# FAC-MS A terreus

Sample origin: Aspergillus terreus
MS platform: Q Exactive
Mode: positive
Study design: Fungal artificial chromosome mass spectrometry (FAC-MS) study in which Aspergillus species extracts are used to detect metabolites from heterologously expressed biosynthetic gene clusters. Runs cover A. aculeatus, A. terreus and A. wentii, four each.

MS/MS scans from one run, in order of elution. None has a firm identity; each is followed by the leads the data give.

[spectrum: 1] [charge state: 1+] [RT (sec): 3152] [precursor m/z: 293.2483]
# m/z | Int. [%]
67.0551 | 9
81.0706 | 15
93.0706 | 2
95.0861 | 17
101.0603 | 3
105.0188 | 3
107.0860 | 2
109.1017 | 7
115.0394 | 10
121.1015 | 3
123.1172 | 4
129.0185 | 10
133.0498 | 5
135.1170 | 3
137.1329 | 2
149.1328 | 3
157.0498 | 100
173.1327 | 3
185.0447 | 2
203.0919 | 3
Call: By mass alone: 109.1017 C8H13+, 95.0861 C7H11+.

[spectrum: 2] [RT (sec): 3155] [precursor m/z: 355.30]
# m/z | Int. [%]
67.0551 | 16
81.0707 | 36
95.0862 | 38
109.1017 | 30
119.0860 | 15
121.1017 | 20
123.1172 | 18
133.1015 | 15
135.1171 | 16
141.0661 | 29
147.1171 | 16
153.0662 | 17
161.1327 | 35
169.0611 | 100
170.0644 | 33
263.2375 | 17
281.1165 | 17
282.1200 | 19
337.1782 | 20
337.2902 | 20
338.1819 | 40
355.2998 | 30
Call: By mass alone: 161.1327 C12H17+, 153.0662 C7H9N2O2+, 141.0661 C6H9N2O2+, 135.1171 C10H15+, 123.1172 C9H15+, 121.1017 C9H13+, 109.1017 C8H13+, 95.0862 C7H11+.

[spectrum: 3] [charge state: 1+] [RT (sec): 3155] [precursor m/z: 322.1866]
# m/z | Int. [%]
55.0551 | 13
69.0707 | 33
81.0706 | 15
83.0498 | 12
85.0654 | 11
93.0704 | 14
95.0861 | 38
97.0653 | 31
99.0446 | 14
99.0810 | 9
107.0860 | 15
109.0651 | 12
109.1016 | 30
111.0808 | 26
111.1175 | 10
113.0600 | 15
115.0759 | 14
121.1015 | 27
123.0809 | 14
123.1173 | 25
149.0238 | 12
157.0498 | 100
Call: By mass alone: 123.1173 C9H15+, 121.1015 C9H13+, 113.0600 C6H9O2+, 111.0808 C7H11O+, 109.1016 C8H13+, 107.0860 C8H11+, 97.0653 C6H9O+, 95.0861 C7H11+.

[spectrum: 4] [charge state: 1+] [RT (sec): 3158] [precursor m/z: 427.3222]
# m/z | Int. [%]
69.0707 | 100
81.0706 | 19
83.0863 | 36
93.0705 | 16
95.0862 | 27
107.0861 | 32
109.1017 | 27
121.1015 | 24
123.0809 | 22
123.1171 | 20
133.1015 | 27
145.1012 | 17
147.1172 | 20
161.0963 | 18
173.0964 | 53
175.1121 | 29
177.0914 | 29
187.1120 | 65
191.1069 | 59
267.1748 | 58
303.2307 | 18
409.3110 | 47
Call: By mass alone: 147.1172 C11H15+, 133.1015 C10H13+, 123.1171 C9H15+, 123.0809 C8H11O+, 121.1015 C9H13+, 109.1017 C8H13+, 107.0861 C8H11+, 95.0862 C7H11+.

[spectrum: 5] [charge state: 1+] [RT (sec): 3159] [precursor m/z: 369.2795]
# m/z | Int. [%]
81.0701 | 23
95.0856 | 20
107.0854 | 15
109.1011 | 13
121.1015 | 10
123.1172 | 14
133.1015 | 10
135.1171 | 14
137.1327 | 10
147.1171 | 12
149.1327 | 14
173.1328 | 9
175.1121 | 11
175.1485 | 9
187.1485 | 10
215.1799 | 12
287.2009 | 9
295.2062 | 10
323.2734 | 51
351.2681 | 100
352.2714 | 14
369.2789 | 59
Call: By mass alone: 149.1327 C11H17+, 147.1171 C11H15+, 135.1171 C10H15+, 123.1172 C9H15+, 109.1011 C8H13+, 107.0854 C8H11+, 95.0856 C7H11+, 81.0701 C6H9+.

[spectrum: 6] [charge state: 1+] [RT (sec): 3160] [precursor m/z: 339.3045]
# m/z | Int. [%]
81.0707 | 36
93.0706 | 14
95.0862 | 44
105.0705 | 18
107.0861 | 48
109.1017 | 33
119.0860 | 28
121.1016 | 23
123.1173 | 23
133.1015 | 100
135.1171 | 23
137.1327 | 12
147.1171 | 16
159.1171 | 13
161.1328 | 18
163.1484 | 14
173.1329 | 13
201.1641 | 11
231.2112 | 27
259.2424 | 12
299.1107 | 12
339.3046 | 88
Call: By mass alone: 135.1171 C10H15+, 133.1015 C10H13+, 123.1173 C9H15+, 121.1016 C9H13+, 119.0860 C9H11+, 109.1017 C8H13+, 107.0861 C8H11+, 95.0862 C7H11+.

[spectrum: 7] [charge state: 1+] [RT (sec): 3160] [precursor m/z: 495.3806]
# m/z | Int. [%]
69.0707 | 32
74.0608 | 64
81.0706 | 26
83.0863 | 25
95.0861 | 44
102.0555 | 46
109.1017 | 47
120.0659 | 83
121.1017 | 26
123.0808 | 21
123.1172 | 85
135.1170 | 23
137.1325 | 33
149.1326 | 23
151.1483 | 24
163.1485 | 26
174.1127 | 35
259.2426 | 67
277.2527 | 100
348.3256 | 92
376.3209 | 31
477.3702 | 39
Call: By mass alone: 174.1127 C8H16NO3+, 137.1325 C10H17+, 123.1172 C9H15+, 121.1017 C9H13+, 120.0659 C4H10NO3+, 109.1017 C8H13+, 102.0555 C4H8NO2+, 95.0861 C7H11+.

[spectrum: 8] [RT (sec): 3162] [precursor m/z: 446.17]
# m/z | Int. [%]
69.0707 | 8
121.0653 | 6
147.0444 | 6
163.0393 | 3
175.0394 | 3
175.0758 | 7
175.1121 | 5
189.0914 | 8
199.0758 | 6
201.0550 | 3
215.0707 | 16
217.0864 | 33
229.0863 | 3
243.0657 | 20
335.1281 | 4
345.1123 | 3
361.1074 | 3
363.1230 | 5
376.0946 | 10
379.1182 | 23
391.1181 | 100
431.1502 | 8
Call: Likely metal adduct ion. (p = 0.53)

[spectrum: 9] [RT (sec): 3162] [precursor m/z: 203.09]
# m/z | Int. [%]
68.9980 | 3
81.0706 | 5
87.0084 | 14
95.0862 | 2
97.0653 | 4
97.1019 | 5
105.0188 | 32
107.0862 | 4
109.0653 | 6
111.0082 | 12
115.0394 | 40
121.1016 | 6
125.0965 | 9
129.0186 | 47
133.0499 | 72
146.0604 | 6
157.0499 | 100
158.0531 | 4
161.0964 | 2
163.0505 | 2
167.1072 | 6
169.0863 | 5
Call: By mass alone: 169.0863 C9H13O3+, 157.0499 C7H9O4+, 133.0499 C5H9O4+, 129.0186 C5H5O4+, 125.0965 C8H13O+, 115.0394 C5H7O3+, 109.0653 C7H9O+.

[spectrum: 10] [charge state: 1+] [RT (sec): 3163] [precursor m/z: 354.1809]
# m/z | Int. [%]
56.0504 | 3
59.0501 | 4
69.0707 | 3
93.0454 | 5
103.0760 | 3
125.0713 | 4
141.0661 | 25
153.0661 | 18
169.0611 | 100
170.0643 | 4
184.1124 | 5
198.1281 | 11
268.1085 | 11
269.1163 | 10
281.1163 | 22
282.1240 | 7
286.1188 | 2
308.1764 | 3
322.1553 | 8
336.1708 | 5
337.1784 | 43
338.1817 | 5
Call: By mass alone: 169.0611 C7H9N2O3+, 153.0661 C7H9N2O2+, 141.0661 C6H9N2O2+.

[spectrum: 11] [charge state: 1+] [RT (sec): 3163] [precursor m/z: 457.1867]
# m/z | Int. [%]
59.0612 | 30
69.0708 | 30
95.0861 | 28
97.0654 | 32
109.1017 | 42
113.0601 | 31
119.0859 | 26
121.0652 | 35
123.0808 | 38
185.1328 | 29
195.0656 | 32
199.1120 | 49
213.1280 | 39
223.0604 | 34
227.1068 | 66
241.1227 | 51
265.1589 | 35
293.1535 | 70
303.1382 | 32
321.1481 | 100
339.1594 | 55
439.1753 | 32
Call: Likely calcium adduct ion: CaC16H35NO11+. (p = 0.63)

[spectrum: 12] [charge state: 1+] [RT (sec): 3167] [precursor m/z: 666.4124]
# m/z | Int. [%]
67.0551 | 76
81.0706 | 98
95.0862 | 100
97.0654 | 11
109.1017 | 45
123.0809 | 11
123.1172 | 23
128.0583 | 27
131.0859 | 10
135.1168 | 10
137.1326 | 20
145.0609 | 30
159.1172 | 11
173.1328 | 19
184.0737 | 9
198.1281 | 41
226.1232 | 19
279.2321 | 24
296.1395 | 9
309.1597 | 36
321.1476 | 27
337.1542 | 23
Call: By mass alone: 173.1328 C13H17+, 159.1172 C12H15+, 145.0609 C5H9N2O3+, 137.1326 C10H17+, 123.1172 C9H15+, 123.0809 C8H11O+, 109.1017 C8H13+, 95.0862 C7H11+.

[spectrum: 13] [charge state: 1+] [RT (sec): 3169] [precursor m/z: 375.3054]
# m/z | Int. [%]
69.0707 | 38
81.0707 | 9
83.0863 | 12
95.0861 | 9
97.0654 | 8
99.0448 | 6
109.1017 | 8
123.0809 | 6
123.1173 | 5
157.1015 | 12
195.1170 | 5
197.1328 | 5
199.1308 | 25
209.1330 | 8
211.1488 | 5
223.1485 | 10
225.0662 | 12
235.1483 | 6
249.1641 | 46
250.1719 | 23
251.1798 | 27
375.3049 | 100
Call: By mass alone: 157.1015 C12H13+, 123.1173 C9H15+, 123.0809 C8H11O+, 109.1017 C8H13+, 97.0654 C6H9O+, 95.0861 C7H11+.

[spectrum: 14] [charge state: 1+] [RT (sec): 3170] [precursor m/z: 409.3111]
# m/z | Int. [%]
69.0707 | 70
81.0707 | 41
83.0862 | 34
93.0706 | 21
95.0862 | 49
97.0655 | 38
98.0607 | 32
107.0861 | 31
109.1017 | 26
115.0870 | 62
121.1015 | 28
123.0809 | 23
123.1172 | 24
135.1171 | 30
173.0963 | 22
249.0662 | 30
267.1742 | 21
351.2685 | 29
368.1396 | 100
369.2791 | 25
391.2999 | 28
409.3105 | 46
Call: By mass alone: 135.1171 C10H15+, 123.1172 C9H15+, 121.1015 C9H13+, 115.0870 C5H11N2O+, 109.1017 C8H13+, 107.0861 C8H11+, 98.0607 C5H8NO+, 95.0862 C7H11+.

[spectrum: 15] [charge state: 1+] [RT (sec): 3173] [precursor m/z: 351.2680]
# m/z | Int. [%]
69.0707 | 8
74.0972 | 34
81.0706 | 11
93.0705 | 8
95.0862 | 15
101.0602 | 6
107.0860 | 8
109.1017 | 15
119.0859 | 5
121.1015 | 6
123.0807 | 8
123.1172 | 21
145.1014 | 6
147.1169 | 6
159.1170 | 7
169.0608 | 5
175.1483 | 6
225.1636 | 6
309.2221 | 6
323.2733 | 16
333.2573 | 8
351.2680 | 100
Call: By mass alone: 159.1170 C12H15+, 147.1169 C11H15+, 123.1172 C9H15+, 123.0807 C8H11O+, 109.1017 C8H13+, 107.0860 C8H11+, 95.0862 C7H11+, 93.0705 C7H9+.

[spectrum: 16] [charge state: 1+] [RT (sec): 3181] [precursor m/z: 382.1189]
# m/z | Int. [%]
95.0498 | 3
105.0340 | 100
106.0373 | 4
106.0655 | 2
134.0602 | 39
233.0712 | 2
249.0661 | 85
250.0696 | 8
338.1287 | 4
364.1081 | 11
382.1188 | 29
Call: No confident match or formula.

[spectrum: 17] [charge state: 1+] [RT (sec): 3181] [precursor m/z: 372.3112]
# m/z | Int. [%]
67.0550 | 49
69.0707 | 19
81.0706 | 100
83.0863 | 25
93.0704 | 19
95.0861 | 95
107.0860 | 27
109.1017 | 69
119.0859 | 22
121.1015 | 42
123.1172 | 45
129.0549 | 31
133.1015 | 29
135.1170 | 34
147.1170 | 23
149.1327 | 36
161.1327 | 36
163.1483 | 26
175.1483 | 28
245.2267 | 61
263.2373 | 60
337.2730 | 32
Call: By mass alone: 161.1327 C12H17+, 149.1327 C11H17+, 135.1170 C10H15+, 129.0549 C6H9O3+, 123.1172 C9H15+, 121.1015 C9H13+, 109.1017 C8H13+, 95.0861 C7H11+.

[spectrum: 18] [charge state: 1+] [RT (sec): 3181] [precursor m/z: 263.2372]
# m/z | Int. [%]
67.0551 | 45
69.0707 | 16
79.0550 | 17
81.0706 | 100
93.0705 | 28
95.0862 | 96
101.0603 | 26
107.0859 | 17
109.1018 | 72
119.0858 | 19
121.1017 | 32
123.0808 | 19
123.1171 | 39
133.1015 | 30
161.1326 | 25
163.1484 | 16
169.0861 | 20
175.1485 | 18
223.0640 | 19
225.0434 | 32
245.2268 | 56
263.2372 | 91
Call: By mass alone: 161.1326 C12H17+, 133.1015 C10H13+, 123.1171 C9H15+, 123.0808 C8H11O+, 121.1017 C9H13+, 109.1018 C8H13+, 95.0862 C7H11+, 93.0705 C7H9+.

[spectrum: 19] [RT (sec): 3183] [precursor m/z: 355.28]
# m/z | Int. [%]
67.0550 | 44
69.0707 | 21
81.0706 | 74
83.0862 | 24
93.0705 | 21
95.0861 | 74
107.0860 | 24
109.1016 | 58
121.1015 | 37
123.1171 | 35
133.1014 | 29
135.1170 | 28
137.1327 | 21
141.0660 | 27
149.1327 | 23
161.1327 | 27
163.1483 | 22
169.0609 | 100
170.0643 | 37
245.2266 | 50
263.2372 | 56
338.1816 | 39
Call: By mass alone: 141.0660 C6H9N2O2+, 135.1170 C10H15+, 133.1014 C10H13+, 123.1171 C9H15+, 121.1015 C9H13+, 109.1016 C8H13+, 107.0860 C8H11+, 95.0861 C7H11+.

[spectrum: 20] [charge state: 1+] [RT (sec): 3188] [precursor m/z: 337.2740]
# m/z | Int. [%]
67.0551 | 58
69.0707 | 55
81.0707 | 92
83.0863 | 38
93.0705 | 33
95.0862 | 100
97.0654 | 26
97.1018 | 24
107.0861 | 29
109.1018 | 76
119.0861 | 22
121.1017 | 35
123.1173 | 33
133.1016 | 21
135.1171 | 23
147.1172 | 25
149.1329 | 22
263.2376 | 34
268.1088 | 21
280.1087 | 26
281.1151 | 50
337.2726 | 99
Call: By mass alone: 147.1172 C11H15+, 123.1173 C9H15+, 121.1017 C9H13+, 109.1018 C8H13+, 107.0861 C8H11+, 97.0654 C6H9O+, 95.0862 C7H11+, 93.0705 C7H9+.

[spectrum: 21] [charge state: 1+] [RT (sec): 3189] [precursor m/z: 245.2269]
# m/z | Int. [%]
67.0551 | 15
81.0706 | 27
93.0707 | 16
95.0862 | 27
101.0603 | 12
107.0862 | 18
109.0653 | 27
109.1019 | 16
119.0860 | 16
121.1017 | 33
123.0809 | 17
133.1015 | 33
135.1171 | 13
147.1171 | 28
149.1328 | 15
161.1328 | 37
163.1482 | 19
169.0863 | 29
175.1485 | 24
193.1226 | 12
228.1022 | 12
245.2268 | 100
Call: By mass alone: 163.1482 C12H19+, 161.1328 C12H17+, 147.1171 C11H15+, 133.1015 C10H13+, 121.1017 C9H13+, 119.0860 C9H11+, 107.0862 C8H11+, 95.0862 C7H11+.

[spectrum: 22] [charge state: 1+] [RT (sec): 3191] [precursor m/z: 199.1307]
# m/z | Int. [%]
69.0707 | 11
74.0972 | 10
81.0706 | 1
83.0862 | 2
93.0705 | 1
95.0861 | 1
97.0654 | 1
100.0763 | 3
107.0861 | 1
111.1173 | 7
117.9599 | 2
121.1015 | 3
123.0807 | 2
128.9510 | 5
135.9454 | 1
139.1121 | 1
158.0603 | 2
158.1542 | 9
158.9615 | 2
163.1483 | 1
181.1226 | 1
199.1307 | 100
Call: By mass alone: 123.0807 C8H11O+.
